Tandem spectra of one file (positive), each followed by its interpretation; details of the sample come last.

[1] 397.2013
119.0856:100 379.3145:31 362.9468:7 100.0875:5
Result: Ion formula probably C24H29O5+. Estimated probability 0.62. RT 5.6 min.
Fragment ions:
- 119.0856 C9H11+

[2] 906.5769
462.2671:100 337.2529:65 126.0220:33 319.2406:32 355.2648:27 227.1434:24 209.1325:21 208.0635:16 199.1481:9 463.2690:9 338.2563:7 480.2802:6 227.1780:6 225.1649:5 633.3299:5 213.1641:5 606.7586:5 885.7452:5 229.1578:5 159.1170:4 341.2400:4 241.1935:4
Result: Tentatively CC(CCC(=O)OC1CCC2(C)C(C1)CC(O)C1C2CC(O)C2(C)C(C(C)CCC(=O)NCCS(=O)(=O)O)CCC12)C1CCC2C3C(O)CC4CC(O)CCC4(C)C3CC(O)C12C or a related isomer (C50H83NO11S, [M+H]+). Estimated probability 0.52. RT 6.2 min.
Fragment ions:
- 633.3299 C31H53O11S+
- 480.2802 C22H42NO10+
- 462.2671 C26H40NO4S+
- 337.2529 C24H33O+
- 229.1578 C16H21O+
- 227.1434 C16H19O+
- 213.1641 C16H21+
- 209.1325 C16H17+
- 208.0635 C7H14NO4S+
- 199.1481 C15H19+
- 159.1170 C12H15+
- 126.0220 C2H8NO3S+
Chance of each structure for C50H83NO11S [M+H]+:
- CC(CCC(=O)OC1CCC2(C)C(C1)CC(O)C1C2CC(O)C2(C)C(C(C)CCC(=O)NCCS(=O)(=O)O)CCC12)C1CCC2C3C(O)CC4CC(O)CCC4(C)C3CC(O)C12C 0.29
- CC(CCC(=O)NCCS(=O)(=O)OC1CCC2(C)C(C1)CC(O)C1C2CC(O)C2(C)C(C(C)CCC(=O)O)CCC12)C1CCC2C3C(O)CC4CC(O)CCC4(C)C3CC(O)C12C 0.06
- not listed 0.65

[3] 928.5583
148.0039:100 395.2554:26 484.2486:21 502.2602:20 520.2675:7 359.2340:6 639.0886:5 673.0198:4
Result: Ion C50H83NNaO11S+, likely [M+Na]+ of C50H83NO11S; structure open. Another ion of the same compound would help confirm this. Estimated probability 0.87. RT 6.2 min.
Fragment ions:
- 520.2675 C29H39NNaO6+
- 395.2554 C24H36NaO3+
- 359.2340 C24H32NaO+

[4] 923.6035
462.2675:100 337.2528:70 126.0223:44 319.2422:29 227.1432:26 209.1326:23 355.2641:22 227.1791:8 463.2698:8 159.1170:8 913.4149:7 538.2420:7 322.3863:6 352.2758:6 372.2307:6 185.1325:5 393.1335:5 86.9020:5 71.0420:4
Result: Ion formula probably C50H87N2O11S+. Another ion of the same compound would help confirm this. Estimated probability 0.78. RT 6.2 min.
Fragment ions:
- 462.2675 C26H40NO4S+
- 355.2641 C24H35O2+
- 227.1791 C17H23+
- 227.1432 C16H19O+
- 185.1325 C14H17+
- 159.1170 C12H15+
- 126.0223 C2H8NO3S+

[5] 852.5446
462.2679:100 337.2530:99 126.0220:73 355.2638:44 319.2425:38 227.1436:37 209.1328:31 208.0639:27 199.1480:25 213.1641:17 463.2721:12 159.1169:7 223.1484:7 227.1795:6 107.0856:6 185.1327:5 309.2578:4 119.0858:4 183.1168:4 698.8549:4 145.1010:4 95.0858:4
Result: No confident formula. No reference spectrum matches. RT 6.2 min.

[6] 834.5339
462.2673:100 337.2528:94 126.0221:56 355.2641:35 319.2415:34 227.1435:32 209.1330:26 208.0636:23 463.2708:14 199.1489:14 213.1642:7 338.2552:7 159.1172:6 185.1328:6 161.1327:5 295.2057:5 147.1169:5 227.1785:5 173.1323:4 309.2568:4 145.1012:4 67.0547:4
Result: No confident formula. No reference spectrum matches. RT 6.3 min.

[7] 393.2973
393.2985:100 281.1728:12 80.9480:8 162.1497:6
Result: Ion formula probably C22H42NaO4+. RT 8.9 min.

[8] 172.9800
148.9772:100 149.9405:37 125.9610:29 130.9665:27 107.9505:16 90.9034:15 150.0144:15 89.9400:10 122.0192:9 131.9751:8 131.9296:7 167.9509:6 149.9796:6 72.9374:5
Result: Likely inorganic or metal-containing ion. Estimated probability 0.80. RT 12.3 min.

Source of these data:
Instrument: Q Exactive
Study design: Reference standards of bile acids and related lipids were analysed by LC-MS/MS to build a spectral library. Runs are individual standards, standard mixes, blanks and washes, so no biological comparison is designed.
Run details: run type: standard; method: C18 reverse phase, positive ESI, Q Exactive; material: taurocholic acid
Dataset: ONR Primary Bile acids
Tags: GNPS, Metabolomics, Bile acids
Accession: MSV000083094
